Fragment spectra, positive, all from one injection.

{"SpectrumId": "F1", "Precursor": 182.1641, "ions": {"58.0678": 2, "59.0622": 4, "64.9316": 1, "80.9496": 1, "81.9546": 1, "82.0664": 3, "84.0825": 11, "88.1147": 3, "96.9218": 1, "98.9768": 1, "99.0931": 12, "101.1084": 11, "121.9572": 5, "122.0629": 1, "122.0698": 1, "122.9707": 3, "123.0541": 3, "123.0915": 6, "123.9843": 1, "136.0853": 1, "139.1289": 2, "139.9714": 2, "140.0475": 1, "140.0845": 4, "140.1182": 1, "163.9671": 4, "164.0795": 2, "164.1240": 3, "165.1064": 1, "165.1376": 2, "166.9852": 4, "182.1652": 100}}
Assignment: Ion formula probably C10H20N3+. The call may need more than this one scan. Elutes at 847 s.

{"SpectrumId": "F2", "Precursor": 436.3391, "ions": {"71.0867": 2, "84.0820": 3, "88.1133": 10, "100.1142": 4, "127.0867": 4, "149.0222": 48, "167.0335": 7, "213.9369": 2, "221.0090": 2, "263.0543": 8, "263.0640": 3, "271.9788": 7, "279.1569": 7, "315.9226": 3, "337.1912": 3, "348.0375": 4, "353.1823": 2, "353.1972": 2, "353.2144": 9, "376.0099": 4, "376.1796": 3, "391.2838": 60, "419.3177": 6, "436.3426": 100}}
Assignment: Ion formula probably C26H46NO4+. This scan alone may not settle the call. Elutes at 1001 s.

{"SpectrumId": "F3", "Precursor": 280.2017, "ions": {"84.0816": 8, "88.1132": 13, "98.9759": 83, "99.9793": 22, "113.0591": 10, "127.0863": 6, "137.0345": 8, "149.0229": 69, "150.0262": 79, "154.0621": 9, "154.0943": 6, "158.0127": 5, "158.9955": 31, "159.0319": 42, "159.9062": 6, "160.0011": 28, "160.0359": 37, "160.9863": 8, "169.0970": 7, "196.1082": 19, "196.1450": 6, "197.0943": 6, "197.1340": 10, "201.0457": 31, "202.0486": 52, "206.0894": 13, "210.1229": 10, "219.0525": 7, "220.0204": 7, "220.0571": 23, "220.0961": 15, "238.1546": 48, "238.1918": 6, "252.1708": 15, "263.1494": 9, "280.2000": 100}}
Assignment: Mass differences fit C2H4 to 252.1708, C3H6 to 238.1546. Small ions: 88.1132 C5H14N+, 84.0816 C5H10N+. No formula scored well. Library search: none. Elutes at 780 s.

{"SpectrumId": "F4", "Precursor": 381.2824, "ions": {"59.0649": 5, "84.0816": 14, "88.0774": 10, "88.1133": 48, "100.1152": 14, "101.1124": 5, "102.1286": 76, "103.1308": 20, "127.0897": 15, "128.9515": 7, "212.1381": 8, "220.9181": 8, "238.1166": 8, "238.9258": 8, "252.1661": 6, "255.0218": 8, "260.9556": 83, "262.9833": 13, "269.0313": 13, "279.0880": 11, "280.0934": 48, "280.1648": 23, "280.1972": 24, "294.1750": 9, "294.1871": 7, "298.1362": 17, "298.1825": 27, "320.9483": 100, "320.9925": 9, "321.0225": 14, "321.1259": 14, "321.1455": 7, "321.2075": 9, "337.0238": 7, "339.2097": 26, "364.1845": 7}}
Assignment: Small ions: 102.1286 C6H16N+, 84.0816 C5H10N+. No formula scored well. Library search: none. Elutes at 754 s.

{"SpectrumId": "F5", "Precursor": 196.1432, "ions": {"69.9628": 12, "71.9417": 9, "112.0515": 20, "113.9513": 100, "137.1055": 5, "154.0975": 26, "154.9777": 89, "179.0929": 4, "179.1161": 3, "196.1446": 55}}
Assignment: Mass differences fit C3H6 to 154.0975. Small ions: 154.0975 C7H12N3O+. No formula scored well. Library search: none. Elutes at 973 s.

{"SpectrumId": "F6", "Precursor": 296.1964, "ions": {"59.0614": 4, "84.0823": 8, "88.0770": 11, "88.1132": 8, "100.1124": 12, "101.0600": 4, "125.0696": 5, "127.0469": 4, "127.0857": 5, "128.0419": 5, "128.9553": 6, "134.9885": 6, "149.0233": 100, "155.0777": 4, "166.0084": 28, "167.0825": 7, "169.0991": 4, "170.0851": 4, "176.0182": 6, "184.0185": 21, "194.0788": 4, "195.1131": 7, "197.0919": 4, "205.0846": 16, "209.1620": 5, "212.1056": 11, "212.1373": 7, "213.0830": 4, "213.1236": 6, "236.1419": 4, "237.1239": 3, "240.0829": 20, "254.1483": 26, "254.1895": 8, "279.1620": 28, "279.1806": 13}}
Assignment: Small ions: 100.1124 C6H14N+, 88.1132 C5H14N+. No formula scored well. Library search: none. Elutes at 995 s.

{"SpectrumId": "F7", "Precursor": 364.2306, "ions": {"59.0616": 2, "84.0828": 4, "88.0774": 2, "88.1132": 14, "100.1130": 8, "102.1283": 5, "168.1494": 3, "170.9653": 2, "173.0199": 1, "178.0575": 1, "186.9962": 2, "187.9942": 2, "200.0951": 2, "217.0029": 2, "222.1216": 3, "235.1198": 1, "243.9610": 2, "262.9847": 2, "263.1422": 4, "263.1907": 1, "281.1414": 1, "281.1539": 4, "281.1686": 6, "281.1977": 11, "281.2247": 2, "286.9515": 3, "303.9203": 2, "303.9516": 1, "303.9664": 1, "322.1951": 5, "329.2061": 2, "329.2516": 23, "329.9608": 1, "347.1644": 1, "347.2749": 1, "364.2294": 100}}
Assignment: Small ions: 168.1494 C9H18N3+, 102.1283 C6H16N+, 100.1130 C6H14N+. No formula scored well. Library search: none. Elutes at 814 s.

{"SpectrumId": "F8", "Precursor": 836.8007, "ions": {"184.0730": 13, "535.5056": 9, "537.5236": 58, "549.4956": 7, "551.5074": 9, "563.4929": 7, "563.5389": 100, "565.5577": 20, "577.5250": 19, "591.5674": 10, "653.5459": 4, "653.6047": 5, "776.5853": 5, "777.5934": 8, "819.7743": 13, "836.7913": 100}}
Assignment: Mass differences fit NH3 to 819.7743. No formula scored well. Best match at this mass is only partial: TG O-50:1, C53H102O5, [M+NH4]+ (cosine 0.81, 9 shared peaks). Elutes at 656 s.

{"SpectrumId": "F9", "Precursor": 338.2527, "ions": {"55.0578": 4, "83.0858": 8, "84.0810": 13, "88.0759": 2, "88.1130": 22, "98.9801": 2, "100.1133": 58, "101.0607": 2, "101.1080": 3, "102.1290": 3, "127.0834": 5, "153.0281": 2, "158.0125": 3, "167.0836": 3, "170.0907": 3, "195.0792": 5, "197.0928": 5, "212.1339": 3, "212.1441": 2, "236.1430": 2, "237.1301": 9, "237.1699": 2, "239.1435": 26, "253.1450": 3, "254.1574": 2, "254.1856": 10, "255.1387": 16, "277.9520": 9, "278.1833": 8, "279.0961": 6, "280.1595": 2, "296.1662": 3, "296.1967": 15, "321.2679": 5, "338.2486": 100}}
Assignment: Small ions: 101.1080 C5H13N2+, 88.1130 C5H14N+, 84.0810 C5H10N+, 83.0858 C6H11+. Possible markers: 84.0810 (lysine or pipecolate immonium). No formula scored well. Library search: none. Elutes at 896 s.

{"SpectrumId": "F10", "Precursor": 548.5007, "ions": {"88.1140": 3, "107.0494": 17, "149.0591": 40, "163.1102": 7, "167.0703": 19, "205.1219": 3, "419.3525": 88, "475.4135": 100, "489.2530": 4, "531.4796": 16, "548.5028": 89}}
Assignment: [M+NH4]+ of C35H62O3; probably Irganox 1076, CCCCCCCCCCCCCCCCCCOC(=O)CCc1cc(C(C)(C)C)c(O)c(C(C)(C)C)c1 or a near isomer. Class: Fatty Acyls. Estimated probability 0.87. Elutes at 906 s.
Peak formulas, by exact mass: m/z 107.0494 C7H7O+ | m/z 149.0591 C9H9O2+ | m/z 167.0703 C9H11O3+ | m/z 419.3525 C27H47O3+ | m/z 475.4135 C31H55O3+ loss of C4H11N | m/z 531.4796 C35H63O3+ loss of NH3 | m/z 548.5028 C35H66NO3+ (precursor)
Possible structures for C35H62O3 [M+NH4]+ (probability): Irganox 1076, CCCCCCCCCCCCCCCCCCOC(=O)CCc1cc(C(C)(C)C)c(O)c(C(C)(C)C)c1, p=0.45 | octadecyl 3-(2,3-ditert-butyl-4-hydroxyphenyl)propanoate, CCCCCCCCCCCCCCCCCCOC(=O)CCc1ccc(O)c(C(C)(C)C)c1C(C)(C)C, p=0.03 | not listed, p=0.52

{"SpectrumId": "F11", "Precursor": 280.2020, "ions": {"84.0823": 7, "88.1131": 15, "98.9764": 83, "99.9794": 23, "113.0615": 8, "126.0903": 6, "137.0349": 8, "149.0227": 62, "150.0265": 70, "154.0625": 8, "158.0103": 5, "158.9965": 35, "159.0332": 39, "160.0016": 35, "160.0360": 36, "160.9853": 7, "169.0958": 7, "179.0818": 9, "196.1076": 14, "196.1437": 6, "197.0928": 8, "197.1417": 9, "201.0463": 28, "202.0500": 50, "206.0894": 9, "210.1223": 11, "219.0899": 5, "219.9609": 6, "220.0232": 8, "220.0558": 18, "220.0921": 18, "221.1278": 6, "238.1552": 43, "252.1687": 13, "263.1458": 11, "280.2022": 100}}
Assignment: Mass differences fit C3H6 to 238.1552. Small ions: 88.1131 C5H14N+. No formula scored well. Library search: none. Elutes at 859 s.

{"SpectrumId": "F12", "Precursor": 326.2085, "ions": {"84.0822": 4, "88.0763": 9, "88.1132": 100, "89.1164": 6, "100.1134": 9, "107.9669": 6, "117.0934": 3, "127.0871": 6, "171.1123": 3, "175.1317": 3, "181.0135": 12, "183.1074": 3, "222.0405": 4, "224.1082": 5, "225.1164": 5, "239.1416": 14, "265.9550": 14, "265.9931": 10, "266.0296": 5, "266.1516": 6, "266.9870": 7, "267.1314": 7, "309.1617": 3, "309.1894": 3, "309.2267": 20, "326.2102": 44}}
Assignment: Small ions: 127.0871 C6H11N2O+, 88.1132 C5H14N+, 88.0763 C4H10NO+. No formula scored well. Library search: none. Elutes at 949 s.

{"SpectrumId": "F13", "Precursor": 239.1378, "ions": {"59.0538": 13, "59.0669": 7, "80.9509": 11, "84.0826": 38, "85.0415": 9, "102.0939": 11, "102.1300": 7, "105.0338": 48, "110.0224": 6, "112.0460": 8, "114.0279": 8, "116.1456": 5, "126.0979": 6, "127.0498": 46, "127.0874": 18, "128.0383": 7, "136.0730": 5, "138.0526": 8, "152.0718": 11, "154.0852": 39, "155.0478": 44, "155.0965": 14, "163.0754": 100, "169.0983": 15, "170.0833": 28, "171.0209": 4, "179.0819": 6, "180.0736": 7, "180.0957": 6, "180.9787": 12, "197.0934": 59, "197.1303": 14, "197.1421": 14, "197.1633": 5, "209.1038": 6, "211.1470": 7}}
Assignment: Small ions: 127.0874 C6H11N2O+, 127.0498 C5H7N2O2+. Tentative formulas, best first: C12H19N2O3+, score 0.11. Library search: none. Elutes at 676 s.

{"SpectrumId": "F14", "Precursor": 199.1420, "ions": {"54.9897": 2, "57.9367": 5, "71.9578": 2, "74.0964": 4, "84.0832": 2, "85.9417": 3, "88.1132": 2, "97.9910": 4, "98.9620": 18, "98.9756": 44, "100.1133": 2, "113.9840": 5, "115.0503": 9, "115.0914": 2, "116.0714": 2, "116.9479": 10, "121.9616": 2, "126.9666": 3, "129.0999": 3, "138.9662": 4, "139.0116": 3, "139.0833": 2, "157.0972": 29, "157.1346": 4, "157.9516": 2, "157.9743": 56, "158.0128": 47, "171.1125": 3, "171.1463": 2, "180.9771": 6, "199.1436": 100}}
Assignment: Small ions: 157.1346 C8H17N2O+, 74.0964 C4H12N+. No formula scored well. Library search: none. Elutes at 928 s.

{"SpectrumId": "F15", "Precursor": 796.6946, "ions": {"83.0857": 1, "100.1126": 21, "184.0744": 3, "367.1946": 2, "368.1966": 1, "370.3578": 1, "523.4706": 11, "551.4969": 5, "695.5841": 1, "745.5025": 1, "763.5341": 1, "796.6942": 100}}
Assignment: Small ions: 100.1126 C6H14N+, 83.0857 C6H11+. No formula scored well. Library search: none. Elutes at 627 s.

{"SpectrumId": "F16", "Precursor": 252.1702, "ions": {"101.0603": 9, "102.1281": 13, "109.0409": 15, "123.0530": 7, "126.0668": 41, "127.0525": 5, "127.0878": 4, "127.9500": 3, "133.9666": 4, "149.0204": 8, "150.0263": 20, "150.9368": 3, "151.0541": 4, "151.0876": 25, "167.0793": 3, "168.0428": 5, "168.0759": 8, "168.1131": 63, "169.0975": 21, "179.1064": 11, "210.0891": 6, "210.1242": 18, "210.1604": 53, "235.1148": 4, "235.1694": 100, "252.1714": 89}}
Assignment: Mass differences fit C2H2O to 210.1604, C3H6 to 210.1242. Tentative formulas, best first: C13H22N3O2+, score 0.56. If C13H22N3O2+: fragments: 210.1604 C11H20N3O+, 210.1242 C10H16N3O2+, 179.1064 C11H15O2+, 169.0975 C8H13N2O2+, 168.1131 C8H14N3O+, 168.0759 C7H10N3O2+, 151.0876 C8H11N2O+, 126.0668 C5H8N3O+, 102.1281 C6H16N+, 101.0603 C5H9O2+. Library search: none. Elutes at 911 s.

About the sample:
Sample origin: Homo sapiens
Method: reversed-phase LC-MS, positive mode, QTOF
Treatment: peak exercise
Material: plasma
Clinical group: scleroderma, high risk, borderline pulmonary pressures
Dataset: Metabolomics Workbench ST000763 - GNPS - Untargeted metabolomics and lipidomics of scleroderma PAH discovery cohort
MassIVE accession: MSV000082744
